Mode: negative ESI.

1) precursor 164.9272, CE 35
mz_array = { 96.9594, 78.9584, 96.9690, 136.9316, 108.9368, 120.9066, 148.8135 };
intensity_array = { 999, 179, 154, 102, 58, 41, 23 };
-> Reads as inorganic or metal-containing ion. The spectrum may be mixed. Elutes at 804 s.

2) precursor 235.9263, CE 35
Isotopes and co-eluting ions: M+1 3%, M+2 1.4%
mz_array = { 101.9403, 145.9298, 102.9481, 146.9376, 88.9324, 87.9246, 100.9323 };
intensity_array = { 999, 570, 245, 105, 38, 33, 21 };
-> Reads as inorganic or metal-containing ion. Elutes at 805 s.

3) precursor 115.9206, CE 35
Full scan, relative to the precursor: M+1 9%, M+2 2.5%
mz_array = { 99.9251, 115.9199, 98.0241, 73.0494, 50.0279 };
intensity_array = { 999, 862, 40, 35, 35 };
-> Reads as inorganic or metal-containing ion. Elutes at 805 s.

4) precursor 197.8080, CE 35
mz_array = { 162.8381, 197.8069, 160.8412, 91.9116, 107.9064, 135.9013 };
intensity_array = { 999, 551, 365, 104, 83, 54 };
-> Reads as inorganic or metal-containing ion. Elutes at 805 s.

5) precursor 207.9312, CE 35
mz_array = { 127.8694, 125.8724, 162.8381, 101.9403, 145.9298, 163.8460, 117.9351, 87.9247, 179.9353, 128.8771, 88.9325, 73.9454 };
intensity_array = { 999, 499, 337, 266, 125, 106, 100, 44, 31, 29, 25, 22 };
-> Reads as inorganic or metal-containing ion. The spectrum may be mixed. Elutes at 805 s.

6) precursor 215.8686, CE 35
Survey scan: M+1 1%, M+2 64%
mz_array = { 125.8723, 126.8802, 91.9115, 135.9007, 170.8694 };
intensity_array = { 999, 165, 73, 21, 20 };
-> Reads as inorganic or metal-containing ion. Elutes at 805 s.

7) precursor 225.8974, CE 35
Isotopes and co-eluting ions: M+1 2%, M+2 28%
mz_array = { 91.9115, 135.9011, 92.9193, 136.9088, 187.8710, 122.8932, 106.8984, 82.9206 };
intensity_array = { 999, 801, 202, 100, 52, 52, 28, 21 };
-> Reads as inorganic or metal-containing ion. Elutes at 805 s.

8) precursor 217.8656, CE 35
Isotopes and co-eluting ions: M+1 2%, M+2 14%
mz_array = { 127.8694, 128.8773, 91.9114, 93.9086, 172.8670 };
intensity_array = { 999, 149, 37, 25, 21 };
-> Reads as inorganic or metal-containing ion. Elutes at 805 s.

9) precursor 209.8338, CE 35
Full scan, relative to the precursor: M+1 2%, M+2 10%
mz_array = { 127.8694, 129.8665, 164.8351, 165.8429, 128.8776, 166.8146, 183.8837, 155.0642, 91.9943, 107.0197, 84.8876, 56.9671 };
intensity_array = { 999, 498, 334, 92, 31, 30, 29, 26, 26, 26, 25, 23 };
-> Reads as inorganic or metal-containing ion. Elutes at 805 s.

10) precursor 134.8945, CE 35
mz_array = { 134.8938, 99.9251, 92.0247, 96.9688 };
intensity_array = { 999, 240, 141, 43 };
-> Reads as inorganic or metal-containing ion. This scan alone may not settle the call. The spectrum may be mixed. Elutes at 805 s.

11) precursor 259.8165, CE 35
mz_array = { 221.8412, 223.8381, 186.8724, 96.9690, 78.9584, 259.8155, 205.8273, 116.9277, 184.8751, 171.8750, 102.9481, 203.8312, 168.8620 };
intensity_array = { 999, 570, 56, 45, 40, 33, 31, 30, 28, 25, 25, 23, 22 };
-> Reads as inorganic or metal-containing ion. Elutes at 806 s.

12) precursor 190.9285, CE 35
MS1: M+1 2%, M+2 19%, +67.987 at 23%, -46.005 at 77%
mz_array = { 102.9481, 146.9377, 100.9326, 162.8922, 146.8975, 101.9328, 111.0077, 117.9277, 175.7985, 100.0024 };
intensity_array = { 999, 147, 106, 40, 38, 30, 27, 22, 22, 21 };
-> Reads as inorganic or metal-containing ion. Elutes at 806 s.

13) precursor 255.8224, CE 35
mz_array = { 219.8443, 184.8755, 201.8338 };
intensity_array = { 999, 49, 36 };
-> Reads as inorganic or metal-containing ion. Elutes at 806 s.

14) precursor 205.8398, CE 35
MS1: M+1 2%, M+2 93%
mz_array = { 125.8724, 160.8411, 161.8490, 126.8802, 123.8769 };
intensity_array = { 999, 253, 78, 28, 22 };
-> Reads as inorganic or metal-containing ion. Elutes at 806 s.

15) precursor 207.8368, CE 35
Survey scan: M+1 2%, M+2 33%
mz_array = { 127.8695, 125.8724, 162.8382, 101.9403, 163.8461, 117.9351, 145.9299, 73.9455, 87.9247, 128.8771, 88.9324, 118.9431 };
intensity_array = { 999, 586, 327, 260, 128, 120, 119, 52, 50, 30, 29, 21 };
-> Reads as inorganic or metal-containing ion. Elutes at 807 s.

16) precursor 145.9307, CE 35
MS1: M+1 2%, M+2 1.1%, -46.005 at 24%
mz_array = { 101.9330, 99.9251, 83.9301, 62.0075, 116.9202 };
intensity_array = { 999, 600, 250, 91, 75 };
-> Reads as inorganic or metal-containing ion. Elutes at 807 s.

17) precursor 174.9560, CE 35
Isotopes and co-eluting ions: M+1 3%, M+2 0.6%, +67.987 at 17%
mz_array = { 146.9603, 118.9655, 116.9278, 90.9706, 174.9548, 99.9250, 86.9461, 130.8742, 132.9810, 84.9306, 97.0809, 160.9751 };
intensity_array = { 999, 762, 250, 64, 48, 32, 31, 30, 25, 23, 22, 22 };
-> Likely calcium adduct ion: CaC3H3O6-. Elutes at 807 s.

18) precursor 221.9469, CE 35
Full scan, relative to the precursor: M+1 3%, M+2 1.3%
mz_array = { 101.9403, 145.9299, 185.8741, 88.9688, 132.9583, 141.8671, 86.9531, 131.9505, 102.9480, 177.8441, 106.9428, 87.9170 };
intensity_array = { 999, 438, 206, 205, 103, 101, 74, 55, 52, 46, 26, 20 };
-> Reads as inorganic or metal-containing ion. Elutes at 807 s.

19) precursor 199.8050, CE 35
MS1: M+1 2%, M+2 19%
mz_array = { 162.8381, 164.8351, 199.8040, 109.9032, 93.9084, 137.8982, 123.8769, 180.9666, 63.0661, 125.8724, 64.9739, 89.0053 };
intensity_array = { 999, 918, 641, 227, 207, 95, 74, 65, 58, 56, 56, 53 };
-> Reads as inorganic or metal-containing ion. Elutes at 807 s.

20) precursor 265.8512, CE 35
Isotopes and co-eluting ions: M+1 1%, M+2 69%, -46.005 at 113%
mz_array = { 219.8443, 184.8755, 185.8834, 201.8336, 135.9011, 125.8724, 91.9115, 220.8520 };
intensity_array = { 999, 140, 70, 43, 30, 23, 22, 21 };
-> Reads as inorganic or metal-containing ion. Elutes at 807 s.

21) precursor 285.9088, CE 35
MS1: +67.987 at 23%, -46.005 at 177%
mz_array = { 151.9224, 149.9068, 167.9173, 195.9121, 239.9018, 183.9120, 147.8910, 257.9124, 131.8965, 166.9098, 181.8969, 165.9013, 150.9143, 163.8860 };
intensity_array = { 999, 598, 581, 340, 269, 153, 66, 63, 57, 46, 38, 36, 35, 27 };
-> Reads as inorganic or metal-containing ion. Elutes at 807 s.

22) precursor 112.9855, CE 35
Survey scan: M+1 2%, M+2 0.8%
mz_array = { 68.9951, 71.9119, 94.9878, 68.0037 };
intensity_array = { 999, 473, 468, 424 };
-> Ion formula probably C2F3O2-. Some main peaks are unassigned, so the spectrum may be mixed. Elutes at 808 s.

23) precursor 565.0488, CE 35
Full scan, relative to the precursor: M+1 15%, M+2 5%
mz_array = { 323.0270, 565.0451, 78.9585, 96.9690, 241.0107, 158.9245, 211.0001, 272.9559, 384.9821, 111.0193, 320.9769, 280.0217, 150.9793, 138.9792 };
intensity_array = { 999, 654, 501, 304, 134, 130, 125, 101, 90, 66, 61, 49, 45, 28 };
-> Likely formula C15H24N2O17P2 ([M-H]-, ion C15H23N2O17P2-). Elutes at 808 s.
Chance of each structure for C15H24N2O17P2 [M-H]-: Uridine diphosphate glucose, O=c1nc(O)ccn1C1OC(COP(=O)(O)OP(=O)(O)OC2OC(CO)C(O)C(O)C2O)C(O)C1O, p=30%; none of these, p=70%
Peak formulas, by exact mass: 565.0451 precursor; 384.9821 C9H11N2O11P2-; 323.0270 C9H12N2O9P-; 320.9769 C6H11O11P2-; 280.0217 C8H11NO8P-; 241.0107 C6H10O8P-; 211.0001 C5H8O7P-; 150.9793 C3H4O5P-; 111.0193 C4H3N2O2-; 96.9690 H2O4P-; 78.9585 O3P-

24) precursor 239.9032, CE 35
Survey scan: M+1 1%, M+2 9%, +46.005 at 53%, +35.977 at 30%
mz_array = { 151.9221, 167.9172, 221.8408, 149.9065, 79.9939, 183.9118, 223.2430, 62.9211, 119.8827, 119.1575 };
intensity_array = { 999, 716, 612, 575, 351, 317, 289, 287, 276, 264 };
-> Reads as inorganic or metal-containing ion. Elutes at 808 s.

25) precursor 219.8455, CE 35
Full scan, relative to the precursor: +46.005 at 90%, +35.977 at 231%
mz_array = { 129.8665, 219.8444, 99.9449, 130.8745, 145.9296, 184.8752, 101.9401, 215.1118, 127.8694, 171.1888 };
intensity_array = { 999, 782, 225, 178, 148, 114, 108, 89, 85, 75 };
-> Reads as inorganic or metal-containing ion. Elutes at 809 s.

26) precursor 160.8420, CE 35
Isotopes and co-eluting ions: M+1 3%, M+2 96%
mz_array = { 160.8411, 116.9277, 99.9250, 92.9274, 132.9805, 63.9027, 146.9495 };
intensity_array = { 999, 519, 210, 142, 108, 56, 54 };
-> Reads as inorganic or metal-containing ion. Elutes at 809 s.

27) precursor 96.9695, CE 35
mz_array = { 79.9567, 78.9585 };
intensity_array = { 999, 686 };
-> Composition H2O4P-; not identified further. Possibly formed in the source. The spectrum may be mixed. Elutes at 809 s.

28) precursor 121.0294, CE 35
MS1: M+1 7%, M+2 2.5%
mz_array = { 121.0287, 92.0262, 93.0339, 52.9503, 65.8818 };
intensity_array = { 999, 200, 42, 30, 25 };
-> [M-H]- of C7H6O2; a weak lead is 4-hydroxybenzaldehyde, O=Cc1ccc(O)cc1 or something close to it. Class: Organooxygen compounds. Elutes at 809 s.
Chance of each structure for C7H6O2 [M-H]-: 4-hydroxybenzaldehyde, O=Cc1ccc(O)cc1, p=41%; 3-Hydroxybenzaldehyde, O=Cc1cccc(O)c1, p=12%; 2-Hydroxybenzaldehyde, O=Cc1ccccc1O, p=11%; none of these, p=36%
Peak formulas, by exact mass: 121.0287 precursor; 93.0339 C6H5O-; 92.0262 C6H4O-•

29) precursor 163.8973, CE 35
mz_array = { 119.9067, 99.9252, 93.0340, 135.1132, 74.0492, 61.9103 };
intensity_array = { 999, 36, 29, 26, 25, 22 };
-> Reads as inorganic or metal-containing ion. Elutes at 809 s.

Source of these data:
Species: Homo sapiens
Acquired on: Thermo Fusion Tribrid Orbitrap
Sample: treatment: before FMT-AID; material: colon biopsy; clinical group: ulcerative colitis; sample source: Biopsy; factor: Pre-FMT; chromatography: Reversed phase; ACQUITY UPLC CSH C18 (100 x 1 mm, 1.7 um)
Dataset: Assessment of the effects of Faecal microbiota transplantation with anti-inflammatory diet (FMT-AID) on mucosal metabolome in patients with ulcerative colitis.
